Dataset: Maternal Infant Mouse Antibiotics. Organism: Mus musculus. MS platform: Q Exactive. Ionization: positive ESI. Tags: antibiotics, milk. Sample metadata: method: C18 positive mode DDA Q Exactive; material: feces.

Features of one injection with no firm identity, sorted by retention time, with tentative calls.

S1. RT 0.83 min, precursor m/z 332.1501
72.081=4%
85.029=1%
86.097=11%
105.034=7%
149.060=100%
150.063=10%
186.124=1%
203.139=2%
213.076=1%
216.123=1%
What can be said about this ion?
[M+NH4]+ of C18H18O5; probably Diethylene glycol dibenzoate, O=C(OCCOCCOC(=O)c1ccccc1)c1ccccc1 or a near isomer. Likely class: Benzene and substituted derivatives.
Peak formulas, by exact mass: m/z 105.034 C7H5O+; m/z 149.060 C9H9O2+ loss of C9H13NO3
Structure candidates for C18H18O5 [M+NH4]+, most likely first: Diethylene glycol dibenzoate, O=C(OCCOCCOC(=O)c1ccccc1)c1ccccc1, p=48%; something else, p=52%

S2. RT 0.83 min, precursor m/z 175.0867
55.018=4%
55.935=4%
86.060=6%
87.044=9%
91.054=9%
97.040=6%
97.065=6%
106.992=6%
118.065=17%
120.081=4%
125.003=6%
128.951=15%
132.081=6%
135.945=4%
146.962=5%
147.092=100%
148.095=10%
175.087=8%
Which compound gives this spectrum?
Likely formula C10H10N2O ([M+H]+, ion C10H11N2O+).
Peak formulas, by exact mass: m/z 86.060 C4H8NO+ loss of C6H3N; m/z 91.054 C7H7+ loss of C3H4N2O; m/z 97.040 C4H5N2O+ loss of C6H6; m/z 97.065 C6H9O+ loss of C4H2N2; m/z 118.065 C8H8N+ loss of C2H3NO; m/z 120.081 C8H10N+ loss of C2HNO; m/z 132.081 C9H10N+ loss of HNCO; m/z 147.092 C9H11N2+ loss of CO; m/z 175.087 C10H11N2O+ (precursor)

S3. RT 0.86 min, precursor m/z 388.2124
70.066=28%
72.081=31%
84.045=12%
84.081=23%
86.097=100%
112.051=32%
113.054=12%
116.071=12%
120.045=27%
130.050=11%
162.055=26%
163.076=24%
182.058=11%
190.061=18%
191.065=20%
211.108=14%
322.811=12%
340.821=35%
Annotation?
Ion formula probably C22H30NO5+. This spectrum alone may not be enough to confirm it.
Peak formulas, by exact mass: m/z 162.055 C9H8NO2+; m/z 163.076 C10H11O2+; m/z 182.058 C9H10O4+•

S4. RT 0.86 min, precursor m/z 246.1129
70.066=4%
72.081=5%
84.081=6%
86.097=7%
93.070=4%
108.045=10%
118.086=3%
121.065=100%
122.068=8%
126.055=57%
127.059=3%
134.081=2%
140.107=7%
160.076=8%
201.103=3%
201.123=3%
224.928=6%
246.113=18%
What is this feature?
Ion formula probably C14H16NO3+.
Peak formulas, by exact mass: m/z 70.066 C4H8N+ loss of C10H8O3; m/z 72.081 C4H10N+ loss of C10H6O3; m/z 84.081 C5H10N+ loss of C9H6O3; m/z 108.045 C6H6NO+ loss of C8H10O2; m/z 121.065 C8H9O+ loss of C6H7NO2; m/z 126.055 C6H8NO2+ loss of C8H8O; m/z 160.076 C10H10NO+ loss of C4H6O2; m/z 246.113 C14H16NO3+ (precursor)

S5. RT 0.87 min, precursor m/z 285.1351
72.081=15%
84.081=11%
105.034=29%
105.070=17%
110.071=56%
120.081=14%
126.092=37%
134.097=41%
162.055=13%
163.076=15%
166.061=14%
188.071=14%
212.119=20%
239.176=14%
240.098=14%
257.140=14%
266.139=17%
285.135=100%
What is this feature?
Likely formula C15H16N4O2 ([M+H]+, ion C15H17N4O2+).
Peak formulas, by exact mass: m/z 72.081 C4H10N+; m/z 84.081 C5H10N+; m/z 105.034 C7H5O+ loss of C8H12N4O; m/z 105.070 C8H9+ loss of C7H8N4O2; m/z 110.071 C5H8N3+ loss of C10H9NO2; m/z 120.081 C8H10N+ loss of C7H7N3O2; m/z 126.092 C7H12NO+ loss of C8H5N3O; m/z 134.097 C9H12N+ loss of C6H5N3O2; m/z 162.055 C9H8NO2+ loss of C6H9N3; m/z 163.076 C10H11O2+ loss of C5H6N4; m/z 166.061 C7H8N3O2+ loss of C8H9N; m/z 188.071 C11H10NO2+ loss of C4H7N3; m/z 212.119 C13H14N3+ loss of C2H3NO2; m/z 257.140 C14H17N4O+ loss of CO; m/z 285.135 C15H17N4O2+ (precursor)
Structure candidates, most likely first: CYCLO(-HIS-PHE), O=C1NC(Cc2cnc[nH]2)C(=O)NC1Cc1ccccc1 as [M+H]+, p=45%; Phe-his, NC(Cc1ccccc1)C(=O)NC(Cc1cnc[nH]1)C(=O)O as [M+H-H2O]+, p=7%; something else, p=48%

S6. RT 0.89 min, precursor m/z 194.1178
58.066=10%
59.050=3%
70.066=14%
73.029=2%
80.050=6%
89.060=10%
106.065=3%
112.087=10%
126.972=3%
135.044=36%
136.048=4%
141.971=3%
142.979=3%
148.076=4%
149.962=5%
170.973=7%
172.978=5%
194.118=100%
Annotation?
Ion formula probably C11H16NO2+.
Peak formulas, by exact mass: m/z 58.066 C3H8N+ loss of C8H8O2; m/z 59.050 C3H7O+ loss of C8H9NO; m/z 70.066 C4H8N+ loss of C7H8O2; m/z 73.029 C3H5O2+ loss of C8H11N; m/z 80.050 C5H6N+ loss of C6H10O2; m/z 106.065 C7H8N+ loss of C4H8O2; m/z 135.044 C8H7O2+ loss of C3H9N; m/z 148.076 C9H10NO+ loss of C2H6O; m/z 194.118 C11H16NO2+ (precursor)
Structure candidates for C11H16NO2 [M]+, most likely first: (3-carboxyphenyl)methyl-trimethylazanium, C[N+](C)(C)Cc1cccc(C(=O)O)c1, p=35%; (4-carboxyphenyl)methyl-trimethylazanium, C[N+](C)(C)Cc1ccc(C(=O)O)cc1, p=5%; something else, p=60%

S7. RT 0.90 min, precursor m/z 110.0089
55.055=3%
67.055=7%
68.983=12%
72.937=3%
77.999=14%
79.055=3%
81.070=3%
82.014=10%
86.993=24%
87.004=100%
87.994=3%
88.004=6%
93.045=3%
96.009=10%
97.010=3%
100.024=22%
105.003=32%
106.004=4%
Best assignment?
Probably not a sample metabolite as such: magnesium adduct ion, MgC3H4NO2+.

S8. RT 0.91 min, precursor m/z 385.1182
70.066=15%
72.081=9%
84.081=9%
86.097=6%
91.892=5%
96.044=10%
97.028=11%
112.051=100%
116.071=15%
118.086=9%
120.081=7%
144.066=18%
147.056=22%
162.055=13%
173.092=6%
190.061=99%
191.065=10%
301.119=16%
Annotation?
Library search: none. Ranked ion formulas (unconfirmed): C15H21N4O6S+, score 0.55. The first would be C15H20N4O6S as [M+H]+. Under C15H21N4O6S+: fragments: 190.061 C9H8N3O2+, 173.092 C7H13N2O3+, 162.055 C9H8NO2+, 147.056 C8H7N2O+, 144.066 C6H10NO3+, 120.081 C8H10N+, 118.086 C5H12NO2+, 116.071 C5H10NO2+, 112.051 C4H6N3O+, 97.028 C5H5O2+, 96.044 C5H6NO+, 86.097 C5H12N+, 84.081 C5H10N+, 72.081 C4H10N+, 70.066 C4H8N+.

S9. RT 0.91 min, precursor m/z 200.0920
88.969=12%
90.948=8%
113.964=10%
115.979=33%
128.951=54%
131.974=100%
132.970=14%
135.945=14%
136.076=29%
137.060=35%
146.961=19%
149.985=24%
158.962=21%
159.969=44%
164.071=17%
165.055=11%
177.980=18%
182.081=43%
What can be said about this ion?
The ion is C9H14NO4+. This scan alone may not settle the call. Some main peaks are unassigned, so the spectrum may be mixed.

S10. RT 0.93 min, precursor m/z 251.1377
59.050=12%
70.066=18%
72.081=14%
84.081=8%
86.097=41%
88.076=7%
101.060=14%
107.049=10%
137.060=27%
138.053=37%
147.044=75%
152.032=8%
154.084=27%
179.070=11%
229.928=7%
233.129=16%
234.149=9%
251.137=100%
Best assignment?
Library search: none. Formula: undetermined. Low-mass fragments fit 137.060 C8H9O2+, 107.049 C7H7O+, 101.060 C5H9O2+, 88.076 C4H10NO+, 86.097 C5H12N+, 84.081 C5H10N+, 72.081 C4H10N+, 70.066 C4H8N+, 59.050 C3H7O+. Often a marker: 86.097 (leucine or isoleucine immonium), 70.066 (proline immonium); isomers are possible.

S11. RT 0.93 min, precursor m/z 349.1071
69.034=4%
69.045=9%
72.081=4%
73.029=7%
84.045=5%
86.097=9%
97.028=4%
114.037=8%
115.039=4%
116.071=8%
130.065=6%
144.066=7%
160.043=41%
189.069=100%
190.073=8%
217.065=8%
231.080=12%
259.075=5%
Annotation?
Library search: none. Ranked ion formulas (unconfirmed): C13H21N2O7S+, score 0.70. The first would be C13H20N2O7S as [M+H]+. Under C13H21N2O7S+: fragments: 259.075 C10H15N2O4S+, 231.080 C9H15N2O3S+, 217.065 C8H13N2O3S+, 189.069 C7H13N2O2S+, 160.043 C6H10NO2S+, 144.066 C6H10NO3+, 130.065 C9H8N+, 116.071 C5H10NO2+, 115.039 C5H7O3+, 114.037 C5H8NS+, 97.028 C5H5O2+, 86.097 C5H12N+, 84.045 C4H6NO+, 73.029 C3H5O2+, 72.081 C4H10N+, 69.045 C3H5N2+, 69.034 C4H5O+.

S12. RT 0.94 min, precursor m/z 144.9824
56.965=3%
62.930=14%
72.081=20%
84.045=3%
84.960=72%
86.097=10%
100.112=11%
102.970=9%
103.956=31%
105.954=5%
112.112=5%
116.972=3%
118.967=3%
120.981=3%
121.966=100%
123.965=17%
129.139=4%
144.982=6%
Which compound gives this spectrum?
Reads as inorganic or metal-containing ion.

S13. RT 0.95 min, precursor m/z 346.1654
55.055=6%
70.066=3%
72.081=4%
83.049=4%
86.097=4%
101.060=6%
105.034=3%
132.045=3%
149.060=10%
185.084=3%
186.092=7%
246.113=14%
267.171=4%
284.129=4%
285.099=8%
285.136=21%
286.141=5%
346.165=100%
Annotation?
Ion formula probably C19H24NO5+. This scan alone may not settle the call.
Peak formulas, by exact mass: m/z 55.055 C4H7+; m/z 70.066 C4H8N+; m/z 72.081 C4H10N+; m/z 83.049 C5H7O+; m/z 86.097 C5H12N+; m/z 101.060 C5H9O2+; m/z 105.034 C7H5O+; m/z 132.045 C8H6NO+; m/z 149.060 C9H9O2+ loss of C10H15NO3; m/z 185.084 C12H11NO+•; m/z 186.092 C12H12NO+ loss of C7H12O4; m/z 246.113 C14H16NO3+ loss of C5H8O2; m/z 284.129 C17H18NO3+ loss of C2H6O2; m/z 285.099 C16H15NO4+•; m/z 285.136 C17H19NO3+•; m/z 346.165 C19H24NO5+ (precursor)

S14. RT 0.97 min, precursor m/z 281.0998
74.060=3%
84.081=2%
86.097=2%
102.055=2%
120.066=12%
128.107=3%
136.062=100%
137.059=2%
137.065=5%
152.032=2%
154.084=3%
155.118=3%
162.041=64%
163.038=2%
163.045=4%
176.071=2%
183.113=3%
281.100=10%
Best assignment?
Tentatively 3-hydroxy-2-(7H-purin-6-ylcarbamoylamino)butanoic acid, CC(O)C(NC(=O)Nc1ncnc2nc[nH]c12)C(=O)O (C10H12N6O4, [M+H]+).
Peak formulas, by exact mass: m/z 120.066 C4H10NO3+ loss of C6H3N5O; m/z 136.062 C5H6N5+ loss of C5H7NO4; m/z 162.041 C6H4N5O+ loss of C4H9NO3; m/z 281.100 C10H13N6O4+ (precursor)
Structure candidates for C10H12N6O4 [M+H]+, most likely first: 3-hydroxy-2-(7H-purin-6-ylcarbamoylamino)butanoic acid, CC(O)C(NC(=O)Nc1ncnc2nc[nH]c12)C(=O)O, p=65%; something else, p=35%

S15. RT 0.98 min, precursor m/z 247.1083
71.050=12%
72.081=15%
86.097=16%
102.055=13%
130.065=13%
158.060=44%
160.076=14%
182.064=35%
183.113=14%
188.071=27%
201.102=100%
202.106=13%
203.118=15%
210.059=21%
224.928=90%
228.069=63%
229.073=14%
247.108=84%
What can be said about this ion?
Likely formula C13H14N2O3 ([M+H]+, ion C13H15N2O3+).

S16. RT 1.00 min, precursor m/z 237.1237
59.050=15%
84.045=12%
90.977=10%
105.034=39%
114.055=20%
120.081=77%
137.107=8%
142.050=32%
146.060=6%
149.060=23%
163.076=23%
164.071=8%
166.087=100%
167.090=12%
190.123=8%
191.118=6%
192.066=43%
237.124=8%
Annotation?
[M+H]+ of C12H16N2O3; a weak lead is Ala-phe, CC(N)C(=O)NC(Cc1ccccc1)C(=O)O or something close to it. Likely class: Carboxylic acids and derivatives.
Peak formulas, by exact mass: m/z 59.050 C3H7O+ loss of C9H10N2O2; m/z 84.045 C4H6NO+ loss of C8H11NO2; m/z 105.034 C7H5O+ loss of C5H12N2O2; m/z 114.055 C5H8NO2+ loss of C7H9NO; m/z 120.081 C8H10N+ loss of C4H7NO3; m/z 137.107 C8H13N2+ loss of C4H4O3; m/z 142.050 C6H8NO3+ loss of C6H9N; m/z 146.060 C9H8NO+ loss of C3H9NO2; m/z 149.060 C9H9O2+ loss of C3H8N2O; m/z 163.076 C10H11O2+ loss of C2H6N2O; m/z 164.071 C9H10NO2+ loss of C3H7NO; m/z 166.087 C9H12NO2+ loss of C3H5NO; m/z 191.118 C11H15N2O+ loss of CH2O2; m/z 192.066 C10H10NO3+ loss of C2H7N; m/z 237.124 C12H17N2O3+ (precursor)
Structure candidates for C12H16N2O3 [M+H]+, most likely first: Ala-phe, CC(N)C(=O)NC(Cc1ccccc1)C(=O)O, p=10%; something else, p=90%

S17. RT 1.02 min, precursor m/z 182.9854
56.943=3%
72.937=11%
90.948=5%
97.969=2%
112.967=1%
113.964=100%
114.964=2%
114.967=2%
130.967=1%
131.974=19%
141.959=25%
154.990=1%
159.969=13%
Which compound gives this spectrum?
Reads as inorganic or metal-containing ion.

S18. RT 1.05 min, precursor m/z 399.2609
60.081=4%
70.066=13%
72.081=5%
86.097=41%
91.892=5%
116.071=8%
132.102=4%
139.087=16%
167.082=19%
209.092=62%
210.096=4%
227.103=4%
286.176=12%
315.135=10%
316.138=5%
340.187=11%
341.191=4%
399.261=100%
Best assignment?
Ion formula probably C19H35N4O5+. This spectrum alone may not be enough to confirm it.
Peak formulas, by exact mass: m/z 60.081 C3H10N+; m/z 70.066 C4H8N+; m/z 72.081 C4H10N+; m/z 86.097 C5H12N+; m/z 116.071 C5H10NO2+; m/z 132.102 C6H14NO2+; m/z 139.087 C7H11N2O+; m/z 167.082 C8H11N2O2+; m/z 209.092 C10H13N2O3+ loss of C9H22N2O2; m/z 227.103 C10H15N2O4+ loss of C9H20N2O; m/z 286.176 C13H24N3O4+ loss of C6H11NO; m/z 340.187 C16H26N3O5+ loss of C3H9N; m/z 399.261 C19H35N4O5+ (precursor)

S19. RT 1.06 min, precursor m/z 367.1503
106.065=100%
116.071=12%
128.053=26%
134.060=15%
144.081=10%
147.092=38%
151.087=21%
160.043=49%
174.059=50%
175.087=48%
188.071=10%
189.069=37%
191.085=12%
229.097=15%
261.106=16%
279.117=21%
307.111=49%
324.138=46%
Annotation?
[M+H]+ of C17H22N2O7; probably 1-beta-D-Glucopyranosyl-L-tryptophan, NC(Cc1cn(C2OC(CO)C(O)C(O)C2O)c2ccccc12)C(=O)O or a near isomer. This scan alone may not settle the call.
Peak formulas, by exact mass: m/z 106.065 C7H8N+; m/z 116.071 C5H10NO2+; m/z 134.060 C8H8NO+; m/z 144.081 C10H10N+; m/z 147.092 C9H11N2+; m/z 151.087 C8H11N2O+; m/z 175.087 C10H11N2O+ loss of C7H12O6; m/z 188.071 C11H10NO2+ loss of C6H13NO5; m/z 189.069 C15H9+ loss of C2H14N2O7; m/z 191.085 C15H11+ loss of C2H12N2O7; m/z 229.097 C13H13N2O2+ loss of C4H10O5
Structure candidates for C17H22N2O7 [M+H]+, most likely first: Tryptophan 2-C-mannoside, NC(Cc1c(C2OC(CO)C(O)C(O)C2O)[nH]c2ccccc12)C(=O)O, p=30%; 1-beta-D-Glucopyranosyl-L-tryptophan, NC(Cc1cn(C2OC(CO)C(O)C(O)C2O)c2ccccc12)C(=O)O, p=20%; O=C(O)C1Cc2c([nH]c3ccccc23)C(C(O)C(O)C(O)C(O)CO)N1, p=3%; something else, p=47%

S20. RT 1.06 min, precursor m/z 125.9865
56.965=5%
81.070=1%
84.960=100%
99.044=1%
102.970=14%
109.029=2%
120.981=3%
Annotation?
Probably not a sample metabolite as such: calcium adduct ion, CaC3H4NO2+.

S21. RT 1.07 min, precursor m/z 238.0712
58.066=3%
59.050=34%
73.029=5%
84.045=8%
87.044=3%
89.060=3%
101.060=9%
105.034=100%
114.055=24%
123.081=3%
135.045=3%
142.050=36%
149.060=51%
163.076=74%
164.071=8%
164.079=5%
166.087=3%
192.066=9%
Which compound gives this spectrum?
Likely O=C(CN1C(=O)CCC1C(=O)O)c1ccco1 (C11H11NO5, [M+H]+). Likely class: Carboxylic acids and derivatives.
Peak formulas, by exact mass: m/z 59.050 C3H7O+ loss of C8H5NO4; m/z 73.029 C3H5O2+ loss of C8H7NO3; m/z 84.045 C4H6NO+ loss of C7H6O4; m/z 101.060 C5H9O2+ loss of C6H3NO3; m/z 105.034 C7H5O+ loss of C4H7NO4; m/z 114.055 C5H8NO2+ loss of C6H4O3; m/z 142.050 C6H8NO3+ loss of C5H4O2; m/z 149.060 C9H9O2+ loss of C2H3NO3; m/z 163.076 C10H11O2+ loss of CHNO3; m/z 164.071 C9H10NO2+ loss of C2H2O3; m/z 192.066 C10H10NO3+ loss of CH2O2
Structure candidates for C11H11NO5 [M+H]+, most likely first: O=C(CN1C(=O)CCC1C(=O)O)c1ccco1, p=73%; something else, p=27%

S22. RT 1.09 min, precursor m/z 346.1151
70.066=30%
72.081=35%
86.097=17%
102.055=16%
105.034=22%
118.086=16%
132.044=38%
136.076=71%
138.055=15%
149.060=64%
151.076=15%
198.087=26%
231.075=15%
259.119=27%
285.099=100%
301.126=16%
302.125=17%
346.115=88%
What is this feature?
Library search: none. Formula: undetermined. Losses from the precursor: CO2 to 302.125. Low-mass fragments fit 151.076 C9H11O2+, 138.055 C7H8NO2+, 136.076 C8H10NO+, 118.086 C5H12NO2+, 102.055 C4H8NO2+, 86.097 C5H12N+, 72.081 C4H10N+, 70.066 C4H8N+. Often a marker: 136.076 (tyrosine immonium), 86.097 (leucine or isoleucine immonium), 70.066 (proline immonium); isomers are possible.

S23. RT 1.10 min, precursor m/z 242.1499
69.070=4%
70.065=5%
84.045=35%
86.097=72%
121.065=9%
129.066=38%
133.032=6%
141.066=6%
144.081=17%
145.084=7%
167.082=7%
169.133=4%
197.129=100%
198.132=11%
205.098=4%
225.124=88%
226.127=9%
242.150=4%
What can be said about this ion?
[M+H]+ of C11H19N3O3; a weak lead is CC(C)CC1NC(=O)C(CCC(N)=O)NC1=O or something close to it. Likely class: Carboxylic acids and derivatives.
Peak formulas, by exact mass: m/z 69.070 C5H9+ loss of C6H11N3O3; m/z 70.065 C4H8N+ loss of C7H12N2O3; m/z 84.045 C4H6NO+ loss of C7H14N2O2; m/z 86.097 C5H12N+ loss of C6H8N2O3; m/z 121.065 C8H9O+ loss of C3H11N3O2; m/z 129.066 C5H9N2O2+ loss of C6H11NO; m/z 141.066 C6H9N2O2+ loss of C5H11NO; m/z 144.081 C10H10N+ loss of CH10N2O3; m/z 167.082 C8H11N2O2+ loss of C3H9NO; m/z 197.129 C10H17N2O2+ loss of CH3NO; m/z 225.124 C11H17N2O3+ loss of NH3; m/z 242.150 C11H20N3O3+ (precursor)
Structure candidates for C11H19N3O3 [M+H]+, most likely first: CC(C)CC1NC(=O)C(CCC(N)=O)NC1=O, p=61%; 3-(5-butan-2-yl-3,6-dioxopiperazin-2-yl)propanamide, CCC(C)C1NC(=O)C(CCC(N)=O)NC1=O (in silico), p=3%; something else, p=36%

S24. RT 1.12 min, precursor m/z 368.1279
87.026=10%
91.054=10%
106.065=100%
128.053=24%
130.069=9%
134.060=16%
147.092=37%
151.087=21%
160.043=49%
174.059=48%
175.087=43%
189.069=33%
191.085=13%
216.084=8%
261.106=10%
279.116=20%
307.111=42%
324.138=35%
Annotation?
[M+H]+ of C16H21N3O5S; a weak lead is CC1(C)SC(C(NC(=O)C(N)c2ccccc2)C(=O)O)NC1C(=O)O or something close to it. Likely class: Carboxylic acids and derivatives.
Peak formulas, by exact mass: m/z 87.026 C4H7S+; m/z 91.054 C7H7+; m/z 106.065 C7H8N+; m/z 128.053 C6H10NS+; m/z 130.069 C6H12NS+; m/z 134.060 C8H8NO+; m/z 147.092 C9H11N2+; m/z 151.087 C8H11N2O+; m/z 160.043 C6H10NO2S+; m/z 174.059 C7H12NO2S+ loss of C9H10N2O3; m/z 175.087 C10H11N2O+ loss of C6H11NO4S; m/z 216.084 C13H14NS+ loss of C3H8N2O5; m/z 261.106 C14H17N2OS+ loss of C2H5NO4; m/z 279.116 C14H19N2O2S+ loss of C2H3NO3; m/z 307.111 C15H19N2O3S+ loss of CH3NO2; m/z 324.138 C15H22N3O3S+ loss of CO2
Structure candidates for C16H21N3O5S [M+H]+, most likely first: CC1(C)SC(C(NC(=O)C(N)c2ccccc2)C(=O)O)NC1C(=O)O, p=60%; something else, p=40%

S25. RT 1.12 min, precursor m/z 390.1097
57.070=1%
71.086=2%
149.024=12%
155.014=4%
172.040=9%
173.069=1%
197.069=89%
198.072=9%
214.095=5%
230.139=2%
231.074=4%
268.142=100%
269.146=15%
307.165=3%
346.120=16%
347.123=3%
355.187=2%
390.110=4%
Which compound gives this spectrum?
[M+Na]+ of C16H21N3O5S; a weak lead is CC1(C)SC(C(NC(=O)C(N)c2ccccc2)C(=O)O)NC1C(=O)O or something close to it. Likely class: Carboxylic acids and derivatives.
Peak formulas, by exact mass: m/z 149.024 C8H5O3+; m/z 197.069 C10H10N2NaO+ loss of C6H11NO4S; m/z 214.095 C10H13N3NaO+ loss of C6H8O4S; m/z 268.142 C14H19N3NaO+ loss of C2H2O4S; m/z 346.120 C15H21N3NaO3S+ loss of CO2; m/z 390.110 C16H21N3NaO5S+ (precursor)
Structure candidates for C16H21N3O5S [M+Na]+, most likely first: CC1(C)SC(C(NC(=O)C(N)c2ccccc2)C(=O)O)NC1C(=O)O, p=67%; something else, p=33%
